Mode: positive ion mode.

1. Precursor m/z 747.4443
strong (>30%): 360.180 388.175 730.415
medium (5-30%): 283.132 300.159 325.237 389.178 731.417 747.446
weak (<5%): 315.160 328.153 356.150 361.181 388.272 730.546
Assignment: Candidate ion formulas, none certain: C40H63N2O11+ 0.20; C35H63N4O13+ 0.09. Mass differences fit NH3 to 730.415. RT 309 s.

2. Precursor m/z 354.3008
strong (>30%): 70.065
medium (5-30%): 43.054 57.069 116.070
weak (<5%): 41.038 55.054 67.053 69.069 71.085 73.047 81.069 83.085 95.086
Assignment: [M+H]+ of C21H39NO3; probably N-Palmitoyl proline, CCCCCCCCCCCCCCCC(=O)N1CCCC1C(=O)O or a near isomer. (p = 0.75). RT 281 s.
Ranked candidates for C21H39NO3 [M+H]+: 75% N-Palmitoyl proline, CCCCCCCCCCCCCCCC(=O)N1CCCC1C(=O)O | 25% not listed
Fragment ions: m/z 43.054 C3H7+ | m/z 57.069 C4H9+ | m/z 69.069 C5H9+ | m/z 70.065 C4H8N+ | m/z 116.070 C5H10NO2+

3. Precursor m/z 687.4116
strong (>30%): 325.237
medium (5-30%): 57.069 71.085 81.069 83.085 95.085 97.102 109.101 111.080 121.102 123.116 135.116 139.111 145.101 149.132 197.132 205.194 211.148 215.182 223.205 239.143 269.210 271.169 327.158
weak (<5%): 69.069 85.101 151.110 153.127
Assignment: Candidate ion formulas, none certain: C39H59O10+ 0.17. Fragments with one fitting formula: 149.132 C11H17+, 145.101 C11H13+, 123.116 C9H15+, 121.102 C9H13+, 109.101 C8H13+, 97.102 C7H13+, 95.085 C7H11+, 83.085 C6H11+, 71.085 C5H11+, 57.069 C4H9+. RT 353 s.

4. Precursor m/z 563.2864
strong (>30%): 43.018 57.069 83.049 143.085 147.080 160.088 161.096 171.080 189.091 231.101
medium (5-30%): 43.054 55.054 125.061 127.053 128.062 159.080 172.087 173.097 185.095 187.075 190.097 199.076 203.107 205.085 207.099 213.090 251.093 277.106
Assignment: Best ion formula, uncertain: C30H43O10+. (p = 0.81). RT 257 s.
Fragment ions: m/z 43.018 C2H3O+ | m/z 43.054 C3H7+ | m/z 55.054 C4H7+ | m/z 57.069 C4H9+ | m/z 83.049 C5H7O+ | m/z 125.061 C7H9O2+ | m/z 127.053 C10H7+ | m/z 143.085 C11H11+ | m/z 147.080 C10H11O+ | m/z 159.080 C11H11O+ | m/z 161.096 C11H13O+ | m/z 171.080 C12H11O+ | m/z 173.097 C12H13O+ | m/z 185.095 C13H13O+ | m/z 187.075 C12H11O2+ | m/z 189.091 C12H13O2+ | m/z 199.076 C13H11O2+ | m/z 203.107 C13H15O2+ | m/z 205.085 C12H13O3+ | m/z 207.099 C12H15O3+ | m/z 213.090 C14H13O2+ | m/z 231.101 C14H15O3+ | m/z 251.093 C13H15O5+ | m/z 277.106 C15H17O5+

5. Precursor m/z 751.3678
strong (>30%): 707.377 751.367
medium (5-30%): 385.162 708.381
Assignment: Candidate ion formulas, none certain: C40H56NaO12+ 0.19. Mass differences fit CO2 to 707.377. RT 321 s.

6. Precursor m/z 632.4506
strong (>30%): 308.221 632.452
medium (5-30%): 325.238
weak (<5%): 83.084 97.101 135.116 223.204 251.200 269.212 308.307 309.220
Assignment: Candidate ion formulas, none certain: C37H62NO7+ 0.37. RT 367 s.

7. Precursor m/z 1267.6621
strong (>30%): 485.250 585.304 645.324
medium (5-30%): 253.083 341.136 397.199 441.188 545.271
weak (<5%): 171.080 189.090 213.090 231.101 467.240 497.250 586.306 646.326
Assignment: The ion is C66H100NaO22+. This ion alone may not settle the call. Much of the strong signal is not assigned to this ion. RT 271 s.

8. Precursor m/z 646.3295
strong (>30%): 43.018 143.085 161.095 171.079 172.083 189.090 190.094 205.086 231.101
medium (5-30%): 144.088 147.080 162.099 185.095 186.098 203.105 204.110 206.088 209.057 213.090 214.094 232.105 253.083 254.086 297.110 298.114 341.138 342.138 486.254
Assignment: Best ion formula, uncertain: C33H50NaO11+. What was isolated is the M+1 isotope of that ion. (p = 0.53). RT 271 s.

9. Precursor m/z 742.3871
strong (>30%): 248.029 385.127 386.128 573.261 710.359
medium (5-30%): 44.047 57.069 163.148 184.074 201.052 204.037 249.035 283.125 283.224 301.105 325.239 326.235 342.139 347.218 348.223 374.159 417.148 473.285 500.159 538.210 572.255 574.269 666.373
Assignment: Mass differences fit CH4O to 710.359. Fragments with one fitting formula: 163.148 C12H19+, 57.069 C4H9+. RT 299 s.

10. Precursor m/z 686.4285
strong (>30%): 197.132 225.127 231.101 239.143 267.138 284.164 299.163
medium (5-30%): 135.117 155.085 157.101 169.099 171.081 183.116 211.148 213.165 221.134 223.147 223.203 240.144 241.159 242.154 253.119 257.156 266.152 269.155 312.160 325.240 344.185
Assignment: Candidate ion formulas, none certain: C39H60NO9+ 0.13; C32H64NO14+ 0.08. Fragments with one fitting formula: 157.101 C12H13+, 155.085 C12H11+, 135.117 C10H15+. RT 324 s.

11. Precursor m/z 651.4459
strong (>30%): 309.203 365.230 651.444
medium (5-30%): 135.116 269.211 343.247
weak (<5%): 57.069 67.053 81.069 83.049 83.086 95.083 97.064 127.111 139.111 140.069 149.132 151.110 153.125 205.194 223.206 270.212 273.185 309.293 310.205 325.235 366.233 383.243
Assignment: Best ion formula, uncertain: C35H64NaO9+. RT 280 s.
Fragment ions: m/z 57.069 C4H9+ | m/z 81.069 C6H9+ | m/z 83.049 C5H7O+ | m/z 135.116 C10H15+ | m/z 205.194 C15H25+ | m/z 269.211 C16H29O3+ | m/z 651.444 C35H64NaO9+ (precursor)

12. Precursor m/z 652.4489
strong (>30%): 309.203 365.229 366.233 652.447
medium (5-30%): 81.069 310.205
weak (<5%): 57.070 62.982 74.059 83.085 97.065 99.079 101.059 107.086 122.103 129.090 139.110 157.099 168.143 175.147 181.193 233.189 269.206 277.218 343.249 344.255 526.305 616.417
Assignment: Best ion formula, uncertain: C35H64NaO9+. RT 281 s.

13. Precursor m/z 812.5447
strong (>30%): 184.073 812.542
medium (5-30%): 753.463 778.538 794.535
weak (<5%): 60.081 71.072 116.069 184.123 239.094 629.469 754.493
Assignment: C44H79NO10P+; most likely C44H78NO10P as [M+H]+. No structure assigned. (p = 0.74). RT 283 s.
Fragment ions: m/z 184.073 C5H15NO4P+ | m/z 753.463 C41H70O10P+ loss of C3H9N | m/z 794.535 C44H77NO9P+ loss of H2O | m/z 812.542 C44H79NO10P+ (precursor)

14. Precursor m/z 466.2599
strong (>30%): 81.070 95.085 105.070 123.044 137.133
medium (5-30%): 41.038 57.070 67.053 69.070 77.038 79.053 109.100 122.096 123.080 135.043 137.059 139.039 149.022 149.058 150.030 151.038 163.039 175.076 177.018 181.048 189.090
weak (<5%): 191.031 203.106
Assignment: Candidate ion formulas, none certain: C28H36NO5+ 0.49. Fragments with one fitting formula: 137.133 C10H17+, 122.096 C8H12N+, 105.070 C8H9+, 95.085 C7H11+, 81.070 C6H9+, 69.070 C5H9+, 57.070 C4H9+, 41.038 C3H5+. RT 182 s.

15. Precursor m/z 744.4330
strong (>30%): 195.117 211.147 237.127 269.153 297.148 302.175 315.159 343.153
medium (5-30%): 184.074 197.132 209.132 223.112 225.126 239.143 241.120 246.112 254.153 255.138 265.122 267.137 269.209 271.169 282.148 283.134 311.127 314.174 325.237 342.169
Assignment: Candidate ion formulas, none certain: C41H62NO11+ 0.12. RT 314 s.

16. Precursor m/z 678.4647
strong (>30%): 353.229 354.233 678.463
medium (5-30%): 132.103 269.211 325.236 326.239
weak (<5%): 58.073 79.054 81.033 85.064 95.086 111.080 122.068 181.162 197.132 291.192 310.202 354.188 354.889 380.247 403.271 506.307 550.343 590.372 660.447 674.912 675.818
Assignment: Fragments with one fitting formula: 95.086 C7H11+, 79.054 C6H7+. RT 312 s.

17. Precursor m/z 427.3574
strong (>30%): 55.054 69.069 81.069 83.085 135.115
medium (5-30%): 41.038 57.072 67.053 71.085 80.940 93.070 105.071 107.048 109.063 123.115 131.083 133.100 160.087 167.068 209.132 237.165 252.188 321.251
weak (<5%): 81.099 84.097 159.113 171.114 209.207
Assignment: Best ion formula, uncertain: C29H47O2+. (p = 0.82). RT 371 s.
Ranked candidates for C29H46O2 [M+H]+: 21% Cholesta-3,5-dien-3-ol acetate, CC(=O)OC1=CC2=CCC3C(CCC4(C)C(C(C)CCCC(C)C)CCC34)C2(C)CC1 | 4% C=C(CCC(C)C1CCC2C3C(=O)C=C4CC(O)CCC4(C)C3CCC12C)C(C)CC | 75% not listed
Fragment ions: m/z 41.038 C3H5+ | m/z 55.054 C4H7+ | m/z 67.053 C5H7+ | m/z 69.069 C5H9+ | m/z 71.085 C5H11+ | m/z 81.069 C6H9+ | m/z 83.085 C6H11+ | m/z 93.070 C7H9+ | m/z 107.048 C7H7O+ | m/z 109.063 C7H9O+ | m/z 133.100 C10H13+ | m/z 209.132 C16H17+

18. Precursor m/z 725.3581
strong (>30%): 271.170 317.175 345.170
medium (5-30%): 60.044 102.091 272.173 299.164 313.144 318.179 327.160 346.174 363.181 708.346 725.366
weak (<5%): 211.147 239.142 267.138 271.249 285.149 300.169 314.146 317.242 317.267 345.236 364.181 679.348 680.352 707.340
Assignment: Best ion formula, uncertain: C40H53O12+. (p = 0.65). RT 214 s.
Fragment ions: m/z 271.170 C18H23O2+ | m/z 299.164 C19H23O3+ | m/z 313.144 C19H21O4+ | m/z 317.175 C19H25O4+ | m/z 327.160 C20H23O4+ | m/z 345.170 C20H25O5+ | m/z 363.181 C20H27O6+ | m/z 679.348 C39H51O10+ loss of CH2O2

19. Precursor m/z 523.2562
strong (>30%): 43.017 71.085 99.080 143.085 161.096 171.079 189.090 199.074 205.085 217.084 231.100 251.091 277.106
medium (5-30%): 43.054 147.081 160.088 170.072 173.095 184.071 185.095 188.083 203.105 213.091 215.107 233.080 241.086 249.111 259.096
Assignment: Best ion formula, uncertain: C27H39O10+. (p = 0.72). RT 158 s.
Fragment ions: m/z 43.017 C2H3O+ | m/z 43.054 C3H7+ | m/z 71.085 C5H11+ | m/z 99.080 C6H11O+ | m/z 143.085 C11H11+ | m/z 147.081 C10H11O+ | m/z 161.096 C11H13O+ | m/z 171.079 C12H11O+ | m/z 173.095 C12H13O+ | m/z 185.095 C13H13O+ | m/z 189.090 C12H13O2+ | m/z 199.074 C13H11O2+ | m/z 203.105 C13H15O2+ | m/z 205.085 C12H13O3+ | m/z 213.091 C14H13O2+ | m/z 215.107 C14H15O2+ | m/z 217.084 C13H13O3+ | m/z 231.100 C14H15O3+ | m/z 233.080 C13H13O4+ | m/z 241.086 C15H13O3+ | m/z 249.111 C14H17O4+ | m/z 251.091 C13H15O5+ | m/z 259.096 C15H15O4+ | m/z 277.106 C15H17O5+

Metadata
Organism: Thapsia garganica
Preparation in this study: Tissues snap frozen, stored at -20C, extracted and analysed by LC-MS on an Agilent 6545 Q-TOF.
Study: Thapsia Chemical Defense
Tags: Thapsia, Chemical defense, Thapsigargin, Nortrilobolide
